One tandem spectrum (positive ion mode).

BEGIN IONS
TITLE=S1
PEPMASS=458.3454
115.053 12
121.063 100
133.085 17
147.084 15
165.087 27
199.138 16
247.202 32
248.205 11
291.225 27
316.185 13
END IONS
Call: Ion formula probably C25H48NO6+. Some main peaks are unassigned, so the spectrum may be mixed. Observed at 7.2 min.

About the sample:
Species: Homo sapiens
Mass spectrometer: maXis
Clinical group: cystic fibrosis
Treatment: culture in medium at set pH
Dose: pH 6
Material: cystic fibrosis sputum
Title: WinCF pH Experiment Dec 2015
Repository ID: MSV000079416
